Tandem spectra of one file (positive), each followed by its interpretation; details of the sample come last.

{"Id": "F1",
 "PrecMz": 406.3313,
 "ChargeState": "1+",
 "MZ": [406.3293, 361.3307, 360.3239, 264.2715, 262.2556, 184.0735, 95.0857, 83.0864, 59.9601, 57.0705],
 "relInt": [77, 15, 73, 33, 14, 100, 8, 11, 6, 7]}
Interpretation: Losses from the precursor: CH2O2 to 360.3239. Fragments with one fitting formula: 95.0857 C7H11+, 83.0864 C6H11+, 57.0705 C4H9+. No formula scored well. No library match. Observed at 367 s.

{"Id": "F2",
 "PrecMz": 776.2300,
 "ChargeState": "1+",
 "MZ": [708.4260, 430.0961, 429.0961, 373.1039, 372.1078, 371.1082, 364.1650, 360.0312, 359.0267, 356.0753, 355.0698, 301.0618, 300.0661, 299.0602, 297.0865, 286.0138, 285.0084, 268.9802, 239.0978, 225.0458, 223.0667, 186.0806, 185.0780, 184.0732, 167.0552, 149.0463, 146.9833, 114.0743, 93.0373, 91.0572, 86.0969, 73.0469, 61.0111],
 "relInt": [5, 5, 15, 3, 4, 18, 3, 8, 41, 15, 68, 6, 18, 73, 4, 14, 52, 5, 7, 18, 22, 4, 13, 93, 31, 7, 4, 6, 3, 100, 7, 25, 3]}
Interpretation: Likely siloxane background ion. Observed at 369 s.

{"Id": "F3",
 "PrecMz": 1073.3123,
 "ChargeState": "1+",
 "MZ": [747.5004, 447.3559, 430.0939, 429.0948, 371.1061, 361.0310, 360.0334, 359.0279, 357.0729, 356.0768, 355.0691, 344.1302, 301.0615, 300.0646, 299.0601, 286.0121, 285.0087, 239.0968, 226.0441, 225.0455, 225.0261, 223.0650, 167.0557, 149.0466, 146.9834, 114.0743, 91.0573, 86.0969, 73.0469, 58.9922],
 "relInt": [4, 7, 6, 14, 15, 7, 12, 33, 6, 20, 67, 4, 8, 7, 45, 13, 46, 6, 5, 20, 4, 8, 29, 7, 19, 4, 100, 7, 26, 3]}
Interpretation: Likely siloxane background ion. Observed at 369 s.

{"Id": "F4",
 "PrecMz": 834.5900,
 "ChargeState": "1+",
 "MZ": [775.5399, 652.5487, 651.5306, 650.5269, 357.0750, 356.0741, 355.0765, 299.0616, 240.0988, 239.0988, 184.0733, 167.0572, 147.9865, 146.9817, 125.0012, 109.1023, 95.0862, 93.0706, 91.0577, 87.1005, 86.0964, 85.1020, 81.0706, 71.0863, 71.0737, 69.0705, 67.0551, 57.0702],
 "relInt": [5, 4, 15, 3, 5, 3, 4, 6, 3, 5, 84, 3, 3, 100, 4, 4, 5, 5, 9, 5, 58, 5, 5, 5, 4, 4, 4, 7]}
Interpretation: Ion formula probably C48H83NO8P+. The selected precursor is its M+2 isotope peak. Observed at 371 s.

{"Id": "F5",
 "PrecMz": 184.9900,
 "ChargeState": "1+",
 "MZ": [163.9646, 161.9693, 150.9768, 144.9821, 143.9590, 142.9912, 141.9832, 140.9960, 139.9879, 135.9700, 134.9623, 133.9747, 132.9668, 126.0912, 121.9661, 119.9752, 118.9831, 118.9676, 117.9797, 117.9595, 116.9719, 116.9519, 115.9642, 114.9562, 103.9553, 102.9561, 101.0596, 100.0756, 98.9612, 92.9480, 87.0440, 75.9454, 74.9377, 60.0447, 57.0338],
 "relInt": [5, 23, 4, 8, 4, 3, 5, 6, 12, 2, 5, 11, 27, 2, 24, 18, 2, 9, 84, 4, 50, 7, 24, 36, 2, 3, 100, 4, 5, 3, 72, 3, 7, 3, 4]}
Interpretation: Likely inorganic or metal-containing ion. Observed at 372 s.

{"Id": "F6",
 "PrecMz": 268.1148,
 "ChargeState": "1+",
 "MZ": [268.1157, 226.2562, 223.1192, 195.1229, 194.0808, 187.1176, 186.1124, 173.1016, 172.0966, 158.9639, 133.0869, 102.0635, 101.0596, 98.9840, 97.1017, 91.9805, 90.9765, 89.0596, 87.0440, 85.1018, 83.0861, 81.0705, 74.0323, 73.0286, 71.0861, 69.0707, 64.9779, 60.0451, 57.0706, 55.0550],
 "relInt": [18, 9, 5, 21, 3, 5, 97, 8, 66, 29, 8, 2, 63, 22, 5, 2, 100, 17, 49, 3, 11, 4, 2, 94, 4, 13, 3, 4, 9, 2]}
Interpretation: Fragments with one fitting formula: 89.0596 C4H9O2+, 87.0440 C4H7O2+, 73.0286 C3H5O2+. Often a marker: 89.0596 (polyethylene glycol unit); isomers are possible. No formula scored well. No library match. Observed at 372 s.

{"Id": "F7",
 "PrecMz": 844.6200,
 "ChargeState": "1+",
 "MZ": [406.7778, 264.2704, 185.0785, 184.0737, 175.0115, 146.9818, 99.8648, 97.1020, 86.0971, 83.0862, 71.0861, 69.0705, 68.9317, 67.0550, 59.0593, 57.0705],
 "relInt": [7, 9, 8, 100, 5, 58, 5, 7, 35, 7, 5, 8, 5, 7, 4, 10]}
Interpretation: Fragments with one fitting formula: 86.0971 C5H12N+, 69.0705 C5H9+, 57.0705 C4H9+. No formula scored well. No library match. Observed at 373 s.

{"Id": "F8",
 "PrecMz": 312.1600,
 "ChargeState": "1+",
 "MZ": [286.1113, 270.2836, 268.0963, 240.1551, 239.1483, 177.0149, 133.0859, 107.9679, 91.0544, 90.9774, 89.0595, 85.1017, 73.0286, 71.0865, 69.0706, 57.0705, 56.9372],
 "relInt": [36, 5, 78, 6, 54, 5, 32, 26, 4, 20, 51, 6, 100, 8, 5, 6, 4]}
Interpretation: Fragments with one fitting formula: 89.0595 C4H9O2+, 73.0286 C3H5O2+, 71.0865 C5H11+. Often a marker: 89.0595 (polyethylene glycol unit); isomers are possible. No formula scored well. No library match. Observed at 374 s.

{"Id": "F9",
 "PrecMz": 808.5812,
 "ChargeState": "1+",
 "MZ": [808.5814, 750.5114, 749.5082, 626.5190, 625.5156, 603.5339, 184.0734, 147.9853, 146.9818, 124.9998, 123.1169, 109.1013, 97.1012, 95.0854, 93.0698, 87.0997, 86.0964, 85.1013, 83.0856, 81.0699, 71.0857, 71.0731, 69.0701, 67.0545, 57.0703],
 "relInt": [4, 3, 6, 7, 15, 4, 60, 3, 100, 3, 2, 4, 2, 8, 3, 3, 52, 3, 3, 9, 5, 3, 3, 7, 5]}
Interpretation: Ion C44H84NNaO8P+, likely [M+Na]+ of C44H84NO8P; structure open. Likely class: Glycerophospholipids. Observed at 374 s.

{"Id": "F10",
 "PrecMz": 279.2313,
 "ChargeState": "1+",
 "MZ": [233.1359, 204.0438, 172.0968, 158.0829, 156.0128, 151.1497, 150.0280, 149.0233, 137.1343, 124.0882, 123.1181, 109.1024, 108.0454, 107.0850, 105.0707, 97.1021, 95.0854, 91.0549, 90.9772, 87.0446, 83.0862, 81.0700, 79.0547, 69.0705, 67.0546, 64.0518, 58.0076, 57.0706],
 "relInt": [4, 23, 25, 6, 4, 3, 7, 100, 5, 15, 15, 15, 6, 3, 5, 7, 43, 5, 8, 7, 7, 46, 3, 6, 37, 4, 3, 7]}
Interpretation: Fragment formulas: 95.0854 C7H11+, 87.0446 C4H7O2+, 81.0700 C6H9+, 67.0546 C5H7+. Ion formula probably C18H31O2+. Observed at 374 s.

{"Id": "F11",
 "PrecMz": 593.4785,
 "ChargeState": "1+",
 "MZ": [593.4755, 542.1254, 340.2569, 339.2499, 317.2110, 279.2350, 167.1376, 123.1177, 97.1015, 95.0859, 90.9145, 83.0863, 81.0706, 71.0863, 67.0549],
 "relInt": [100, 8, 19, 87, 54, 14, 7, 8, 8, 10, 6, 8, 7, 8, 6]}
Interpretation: Fragments with one fitting formula: 97.1015 C7H13+, 95.0859 C7H11+, 83.0863 C6H11+. No formula scored well. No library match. Observed at 375 s.

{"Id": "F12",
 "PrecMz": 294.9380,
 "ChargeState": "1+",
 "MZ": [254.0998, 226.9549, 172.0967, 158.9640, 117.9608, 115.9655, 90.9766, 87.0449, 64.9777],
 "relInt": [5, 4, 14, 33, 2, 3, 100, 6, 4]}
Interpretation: Likely inorganic or metal-containing ion. Observed at 376 s.

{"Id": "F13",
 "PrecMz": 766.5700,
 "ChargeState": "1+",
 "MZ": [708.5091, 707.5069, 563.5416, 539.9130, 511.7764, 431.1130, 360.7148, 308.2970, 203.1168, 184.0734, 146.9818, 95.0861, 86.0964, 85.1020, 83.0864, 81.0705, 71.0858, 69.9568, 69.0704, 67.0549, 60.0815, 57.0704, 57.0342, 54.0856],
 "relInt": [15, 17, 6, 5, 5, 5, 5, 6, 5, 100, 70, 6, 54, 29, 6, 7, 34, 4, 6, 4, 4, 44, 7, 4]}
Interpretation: Ion formula probably C44H81NO7P+. Likely class: Glycerophospholipids. Observed at 376 s.

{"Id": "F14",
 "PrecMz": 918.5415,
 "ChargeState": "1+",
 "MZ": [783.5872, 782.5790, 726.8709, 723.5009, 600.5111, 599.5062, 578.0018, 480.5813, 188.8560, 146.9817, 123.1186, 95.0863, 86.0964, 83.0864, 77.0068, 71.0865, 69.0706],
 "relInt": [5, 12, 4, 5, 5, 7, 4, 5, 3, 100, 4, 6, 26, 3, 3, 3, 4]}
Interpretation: Fragments with one fitting formula: 95.0863 C7H11+, 86.0964 C5H12N+. Often a marker: 86.0964 (leucine or isoleucine immonium); isomers are possible. No formula scored well. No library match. Observed at 377 s.

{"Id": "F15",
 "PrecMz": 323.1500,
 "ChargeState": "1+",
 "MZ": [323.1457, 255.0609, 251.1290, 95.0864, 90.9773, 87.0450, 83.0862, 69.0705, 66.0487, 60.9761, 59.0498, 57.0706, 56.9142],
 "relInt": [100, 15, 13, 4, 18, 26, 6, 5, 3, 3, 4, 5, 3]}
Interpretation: Fragments with one fitting formula: 87.0450 C4H7O2+, 83.0862 C6H11+, 69.0705 C5H9+. No formula scored well. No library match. Observed at 377 s.

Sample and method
Source: Homo sapiens
Mass spectrometer: Q Exactive
Study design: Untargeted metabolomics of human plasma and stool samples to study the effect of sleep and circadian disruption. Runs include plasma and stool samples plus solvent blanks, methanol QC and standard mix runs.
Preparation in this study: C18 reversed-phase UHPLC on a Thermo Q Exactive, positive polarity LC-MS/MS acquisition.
Method: C18 RP-UHPLC, positive mode, Q Exactive
Material: blood plasma
Dataset: ONR HumanStudy
